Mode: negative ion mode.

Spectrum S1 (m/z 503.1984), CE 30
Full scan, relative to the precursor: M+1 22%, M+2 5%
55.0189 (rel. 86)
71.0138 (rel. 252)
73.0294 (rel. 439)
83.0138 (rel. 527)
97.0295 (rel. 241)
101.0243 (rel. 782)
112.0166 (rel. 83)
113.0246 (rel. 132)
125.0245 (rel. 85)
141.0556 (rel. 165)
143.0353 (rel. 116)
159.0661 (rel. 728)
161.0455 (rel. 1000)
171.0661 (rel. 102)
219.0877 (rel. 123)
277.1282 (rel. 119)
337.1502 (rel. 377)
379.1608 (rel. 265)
Likely formula C18H34O13 ([M+HCOO]-, ion C19H35O15-). Confidence 0.86. Elutes at 2.4 min.
Peak formulas, by exact mass: 55.0189 C3H3O- | 71.0138 C3H3O2- | 73.0294 C3H5O2- | 83.0138 C4H3O2- | 97.0295 C5H5O2- | 101.0243 C4H5O3- | 113.0246 C5H5O3- | 125.0245 C6H5O3- | 141.0556 C7H9O3- | 143.0353 C6H7O4- | 159.0661 C7H11O4- | 161.0455 C6H9O5- | 171.0661 C8H11O4- | 219.0877 C9H15O6- | 277.1282 C12H21O7- | 337.1502 C14H25O9- (C5H10O6 lost) | 379.1608 C16H27O10- (C3H8O5 lost)

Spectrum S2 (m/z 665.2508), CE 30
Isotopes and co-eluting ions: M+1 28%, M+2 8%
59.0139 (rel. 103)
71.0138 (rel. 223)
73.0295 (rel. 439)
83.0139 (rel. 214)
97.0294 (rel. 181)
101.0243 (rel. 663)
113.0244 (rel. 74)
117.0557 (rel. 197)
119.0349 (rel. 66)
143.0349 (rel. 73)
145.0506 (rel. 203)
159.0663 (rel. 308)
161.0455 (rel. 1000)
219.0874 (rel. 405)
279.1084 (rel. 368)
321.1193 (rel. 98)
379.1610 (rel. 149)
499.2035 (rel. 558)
Ion formula probably C25H45O20-. Confidence 0.81. Elutes at 2.4 min.
Peak formulas, by exact mass: 59.0139 C2H3O2- | 71.0138 C3H3O2- | 73.0295 C3H5O2- | 83.0139 C4H3O2- | 97.0294 C5H5O2- | 101.0243 C4H5O3- | 113.0244 C5H5O3- | 117.0557 C5H9O3- | 119.0349 C4H7O4- | 143.0349 C6H7O4- | 145.0506 C6H9O4- | 159.0663 C7H11O4- | 161.0455 C6H9O5- | 219.0874 C9H15O6- | 279.1084 C11H19O8- | 321.1193 C13H21O9- | 379.1610 C16H27O10- | 499.2035 C20H35O14- (C5H10O6 lost)

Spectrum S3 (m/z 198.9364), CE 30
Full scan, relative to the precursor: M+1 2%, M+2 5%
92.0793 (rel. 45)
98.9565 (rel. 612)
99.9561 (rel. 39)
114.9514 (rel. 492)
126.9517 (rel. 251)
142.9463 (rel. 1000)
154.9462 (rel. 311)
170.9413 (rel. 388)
Reads as inorganic or metal-containing ion. Confidence 0.80. Elutes at 2.5 min.

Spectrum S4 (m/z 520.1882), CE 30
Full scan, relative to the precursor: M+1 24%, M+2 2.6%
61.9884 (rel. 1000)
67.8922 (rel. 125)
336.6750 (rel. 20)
Ranked ion formulas (unconfirmed): C18H34NO16- (score 0.65, explains 50%); C31H26N3O5- (score 0.23, explains 50%). Elutes at 2.7 min.

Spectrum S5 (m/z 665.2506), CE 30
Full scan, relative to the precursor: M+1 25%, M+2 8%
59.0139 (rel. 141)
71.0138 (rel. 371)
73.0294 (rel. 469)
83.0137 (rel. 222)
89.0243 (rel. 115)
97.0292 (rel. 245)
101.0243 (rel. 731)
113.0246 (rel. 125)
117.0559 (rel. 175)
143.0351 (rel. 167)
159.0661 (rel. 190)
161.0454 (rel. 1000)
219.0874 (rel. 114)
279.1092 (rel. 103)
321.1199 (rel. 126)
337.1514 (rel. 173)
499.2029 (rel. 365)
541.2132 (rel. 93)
Ion formula probably C25H45O20-. Confidence 0.81. Elutes at 2.7 min.
Peak formulas, by exact mass: 59.0139 C2H3O2- | 71.0138 C3H3O2- | 73.0294 C3H5O2- | 83.0137 C4H3O2- | 89.0243 C3H5O3- | 97.0292 C5H5O2- | 101.0243 C4H5O3- | 113.0246 C5H5O3- | 117.0559 C5H9O3- | 143.0351 C6H7O4- | 159.0661 C7H11O4- | 161.0454 C6H9O5- | 219.0874 C9H15O6- | 279.1092 C11H19O8- | 321.1199 C13H21O9- | 337.1514 C14H25O9- | 499.2029 C20H35O14- (C5H10O6 lost) | 541.2132 C22H37O15- (C3H8O5 lost)

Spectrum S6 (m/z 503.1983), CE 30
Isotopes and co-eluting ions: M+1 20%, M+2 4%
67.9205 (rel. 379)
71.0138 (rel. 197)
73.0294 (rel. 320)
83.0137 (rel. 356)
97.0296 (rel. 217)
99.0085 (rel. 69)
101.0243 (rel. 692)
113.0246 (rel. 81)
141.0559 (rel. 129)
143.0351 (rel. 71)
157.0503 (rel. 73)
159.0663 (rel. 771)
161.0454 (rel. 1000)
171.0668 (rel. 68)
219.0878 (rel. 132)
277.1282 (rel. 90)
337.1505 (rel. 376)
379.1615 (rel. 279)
Likely formula C18H34O13 ([M+HCOO]-, ion C19H35O15-). Confidence 0.86. Elutes at 2.7 min.
Peak formulas, by exact mass: 71.0138 C3H3O2- | 73.0294 C3H5O2- | 83.0137 C4H3O2- | 97.0296 C5H5O2- | 99.0085 C4H3O3- | 101.0243 C4H5O3- | 113.0246 C5H5O3- | 141.0559 C7H9O3- | 143.0351 C6H7O4- | 157.0503 C7H9O4- | 159.0663 C7H11O4- | 161.0454 C6H9O5- | 171.0668 C8H11O4- | 219.0878 C9H15O6- | 277.1282 C12H21O7- | 337.1505 C14H25O9- (C5H10O6 lost) | 379.1615 C16H27O10- (C3H8O5 lost)

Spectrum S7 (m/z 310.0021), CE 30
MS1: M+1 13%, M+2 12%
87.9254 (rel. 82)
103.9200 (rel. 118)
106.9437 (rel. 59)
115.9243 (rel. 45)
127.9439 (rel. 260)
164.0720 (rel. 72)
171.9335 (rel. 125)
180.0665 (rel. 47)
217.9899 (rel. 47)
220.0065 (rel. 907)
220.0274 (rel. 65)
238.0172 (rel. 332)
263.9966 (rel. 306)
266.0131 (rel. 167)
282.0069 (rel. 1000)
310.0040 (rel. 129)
Losses from the precursor: CO to 282.0069, CO2 to 266.0131, CH2O2 to 263.9966. Elutes at 2.5 min.

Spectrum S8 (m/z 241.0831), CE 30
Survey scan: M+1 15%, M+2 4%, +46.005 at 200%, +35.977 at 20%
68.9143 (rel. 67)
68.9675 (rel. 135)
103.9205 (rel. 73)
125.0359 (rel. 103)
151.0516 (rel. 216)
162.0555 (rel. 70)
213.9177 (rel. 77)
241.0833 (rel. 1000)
Tentatively Thymidine, Cc1cn(C2CC(O)C(CO)O2)c(=O)[nH]c1=O (C10H14N2O5, [M-H]-). Confidence 0.59. Elutes at 2.7 min.
Peak formulas, by exact mass: 125.0359 C5H5N2O2- (C5H8O3 lost) | 151.0516 C7H7N2O2- (C3H6O3 lost) | 162.0555 C9H8NO2- (CH5NO3 lost) | 241.0833 C10H13N2O5- precursor
Candidates for C10H14N2O5 [M-H]-, with the chance of each: Thymidine, Cc1cn(C2CC(O)C(CO)O2)c(=O)[nH]c1=O, p=0.59 | CC=C1C(=O)NC(=O)N1C1CC(O)C(CO)O1, p=0.06 | Cc1c[nH]c(=O)n(C2CC(O)C(CO)O2)c1=O, p=0.06 | Cc1cn(C2COC(CO)OC2)c(=O)[nH]c1=O, p=0.04 | other, p=0.25

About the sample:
MS platform: Thermo Scientific Q Exactive Plus
